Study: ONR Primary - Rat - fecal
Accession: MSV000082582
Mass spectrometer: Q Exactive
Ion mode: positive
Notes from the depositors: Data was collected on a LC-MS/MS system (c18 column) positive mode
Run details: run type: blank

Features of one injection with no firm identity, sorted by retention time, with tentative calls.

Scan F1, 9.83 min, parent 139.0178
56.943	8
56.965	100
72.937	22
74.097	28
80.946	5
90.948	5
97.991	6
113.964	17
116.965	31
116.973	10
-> Likely inorganic or metal-containing ion.

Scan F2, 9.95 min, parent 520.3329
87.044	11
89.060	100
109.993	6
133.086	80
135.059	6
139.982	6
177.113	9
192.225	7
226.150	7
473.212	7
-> [M+NH4]+ of C22H46O12; best candidate, uncertain: undecaethylene glycol, OCCOCCOCCOCCOCCOCCOCCOCCOCCOCCOCCO. Class: Organooxygen compounds.
Possible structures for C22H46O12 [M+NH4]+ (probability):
- 52% undecaethylene glycol, OCCOCCOCCOCCOCCOCCOCCOCCOCCOCCOCCO
- 48% something else
Peaks:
- 177.113 C8H17O4+
- 133.086 C6H13O3+
- 89.060 C4H9O2+
- 87.044 C4H7O2+

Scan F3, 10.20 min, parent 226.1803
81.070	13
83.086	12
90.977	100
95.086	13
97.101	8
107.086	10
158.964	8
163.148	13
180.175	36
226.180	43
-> Tentative composition C13H24NO2+.

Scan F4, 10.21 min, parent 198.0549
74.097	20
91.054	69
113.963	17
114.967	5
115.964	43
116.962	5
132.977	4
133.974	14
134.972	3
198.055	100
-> Not annotated.

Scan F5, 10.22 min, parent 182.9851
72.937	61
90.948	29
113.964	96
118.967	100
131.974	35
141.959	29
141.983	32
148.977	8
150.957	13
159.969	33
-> Likely inorganic or metal-containing ion.

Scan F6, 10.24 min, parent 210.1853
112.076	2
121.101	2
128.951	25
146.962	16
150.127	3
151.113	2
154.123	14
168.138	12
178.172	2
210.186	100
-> Tentative composition C13H24NO+. A better scan would help confirm this.

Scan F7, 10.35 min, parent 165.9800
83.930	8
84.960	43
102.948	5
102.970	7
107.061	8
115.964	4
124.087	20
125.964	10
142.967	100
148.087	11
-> Likely inorganic or metal-containing ion. A better scan would help confirm this.

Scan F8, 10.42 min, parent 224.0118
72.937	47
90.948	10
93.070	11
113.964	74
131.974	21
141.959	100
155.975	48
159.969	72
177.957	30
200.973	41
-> Likely inorganic or metal-containing ion.

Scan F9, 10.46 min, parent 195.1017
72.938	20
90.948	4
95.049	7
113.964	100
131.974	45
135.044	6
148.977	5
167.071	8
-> Tentative composition C11H15O3+. Much of the strong signal is not assigned to this ion.

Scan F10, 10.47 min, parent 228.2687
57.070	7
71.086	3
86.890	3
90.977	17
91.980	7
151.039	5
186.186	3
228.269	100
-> Tentative composition C15H34N+.

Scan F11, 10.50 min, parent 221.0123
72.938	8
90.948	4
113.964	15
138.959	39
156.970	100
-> Likely inorganic or metal-containing ion.

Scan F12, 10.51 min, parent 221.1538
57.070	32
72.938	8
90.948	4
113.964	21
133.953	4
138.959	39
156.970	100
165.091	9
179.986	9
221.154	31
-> Tentative composition C14H21O2+. The call may need more than this one scan. Much of the strong signal is not assigned to this ion.

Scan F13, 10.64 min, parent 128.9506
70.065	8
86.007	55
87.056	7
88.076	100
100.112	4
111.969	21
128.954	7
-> No confident match or formula.

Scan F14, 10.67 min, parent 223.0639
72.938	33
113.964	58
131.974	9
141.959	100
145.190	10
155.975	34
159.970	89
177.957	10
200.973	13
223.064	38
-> Likely inorganic or metal-containing ion.

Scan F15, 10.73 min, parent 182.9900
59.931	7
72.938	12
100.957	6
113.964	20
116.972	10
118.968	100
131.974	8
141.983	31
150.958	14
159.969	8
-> Likely inorganic or metal-containing ion.

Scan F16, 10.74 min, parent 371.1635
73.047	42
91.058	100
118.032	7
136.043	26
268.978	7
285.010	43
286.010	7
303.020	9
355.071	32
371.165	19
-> Likely siloxane background ion.

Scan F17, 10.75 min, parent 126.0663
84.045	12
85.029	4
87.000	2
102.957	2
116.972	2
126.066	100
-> Likely formula C5H7N3O ([M+H]+, ion C5H8N3O+).
Possible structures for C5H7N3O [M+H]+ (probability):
- 43% 2-amino-4-hydroxy-6-methylpyrimidine, Cc1cc(O)nc(N)n1
- 57% something else
Peaks:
- 126.066 precursor
- 84.045 C4H6NO+

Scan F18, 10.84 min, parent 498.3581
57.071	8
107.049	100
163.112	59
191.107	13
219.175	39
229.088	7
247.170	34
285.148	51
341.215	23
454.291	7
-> Likely formula C31H44O4 ([M+NH4]+, ion C31H48NO4+).
Peaks:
- 285.148 C18H21O3+
- 247.170 C16H23O2+
- 219.175 C15H23O+
- 191.107 C12H15O2+
- 163.112 C11H15O+
- 107.049 C7H7O+
- 57.071 C4H9+

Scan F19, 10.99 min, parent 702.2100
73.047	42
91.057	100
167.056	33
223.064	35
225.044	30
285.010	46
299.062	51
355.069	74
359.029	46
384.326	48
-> Likely siloxane background ion.

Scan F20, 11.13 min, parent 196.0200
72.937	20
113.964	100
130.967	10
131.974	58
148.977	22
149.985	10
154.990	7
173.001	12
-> Likely inorganic or metal-containing ion.

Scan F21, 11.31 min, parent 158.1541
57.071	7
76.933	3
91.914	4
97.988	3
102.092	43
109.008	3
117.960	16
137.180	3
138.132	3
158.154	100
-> Likely formula C9H19NO ([M+H]+, ion C9H20NO+). A better scan would help confirm this.
Possible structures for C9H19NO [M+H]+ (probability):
- 25% N,N-dibutylformamide, CCCCN(C=O)CCCC
- 4% N-tert-butyl-2,2-dimethylpropanamide, CC(C)(C)NC(=O)C(C)(C)C
- 71% something else
Peaks:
- 158.154 precursor
- 102.092 C5H12NO+
- 57.071 C4H9+

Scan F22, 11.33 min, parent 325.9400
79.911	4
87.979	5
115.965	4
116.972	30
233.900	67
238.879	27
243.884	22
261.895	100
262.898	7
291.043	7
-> Likely inorganic or metal-containing ion.

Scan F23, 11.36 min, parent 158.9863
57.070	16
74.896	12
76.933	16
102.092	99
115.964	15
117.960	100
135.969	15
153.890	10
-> Likely inorganic or metal-containing ion.

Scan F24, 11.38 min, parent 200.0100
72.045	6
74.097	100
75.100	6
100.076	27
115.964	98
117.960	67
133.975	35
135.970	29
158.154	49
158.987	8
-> Likely inorganic or metal-containing ion.

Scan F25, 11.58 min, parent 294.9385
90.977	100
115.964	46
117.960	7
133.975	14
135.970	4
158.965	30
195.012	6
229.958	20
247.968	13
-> Likely inorganic or metal-containing ion.

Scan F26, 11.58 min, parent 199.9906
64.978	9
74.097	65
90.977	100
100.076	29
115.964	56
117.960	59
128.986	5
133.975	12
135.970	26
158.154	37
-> Likely inorganic or metal-containing ion.

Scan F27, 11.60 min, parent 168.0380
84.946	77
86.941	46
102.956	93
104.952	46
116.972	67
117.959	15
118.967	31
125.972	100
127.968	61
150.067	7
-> Likely inorganic or metal-containing ion.

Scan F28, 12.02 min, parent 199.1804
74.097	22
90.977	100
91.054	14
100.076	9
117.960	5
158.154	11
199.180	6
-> Tentative composition C11H23N2O+. Much of the strong signal is not assigned to this ion.

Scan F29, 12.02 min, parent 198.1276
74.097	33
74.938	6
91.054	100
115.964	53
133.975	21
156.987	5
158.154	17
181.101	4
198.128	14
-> Ion formula C14H16N+; adduct and structure open.

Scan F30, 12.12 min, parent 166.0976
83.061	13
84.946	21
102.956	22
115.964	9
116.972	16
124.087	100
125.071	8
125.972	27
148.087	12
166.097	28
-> Likely formula C8H11N3O ([M+H]+, ion C8H12N3O+).
Possible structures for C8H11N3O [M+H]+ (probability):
- 8% N-(4,6-dimethylpyrimidin-2-yl)acetamide, CC(=O)Nc1nc(C)cc(C)n1
- 4% N-(2,6-dimethylpyrimidin-4-yl)acetamide, CC(=O)Nc1cc(C)nc(C)n1 (in silico)
- 4% 1-(4,6-dimethyl-1,3,5-triazin-2-yl)propan-2-one, CC(=O)Cc1nc(C)nc(C)n1
- 84% something else
Peaks:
- 166.097 precursor
- 148.087 C8H10N3+
- 125.071 C6H9N2O+
- 124.087 C6H10N3+
- 83.061 C4H7N2+

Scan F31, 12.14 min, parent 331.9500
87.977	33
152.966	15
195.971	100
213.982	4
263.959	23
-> Likely inorganic or metal-containing ion.

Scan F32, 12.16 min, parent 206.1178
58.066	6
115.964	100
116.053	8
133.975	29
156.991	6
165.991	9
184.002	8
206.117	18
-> Tentative composition C12H16NO2+. The call may need more than this one scan. Much of the strong signal is not assigned to this ion.

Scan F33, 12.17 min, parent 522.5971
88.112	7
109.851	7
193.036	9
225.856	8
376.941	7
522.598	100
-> Tentative composition C36H76N+.

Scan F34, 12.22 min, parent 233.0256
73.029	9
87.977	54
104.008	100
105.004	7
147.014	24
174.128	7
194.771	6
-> Unassigned.
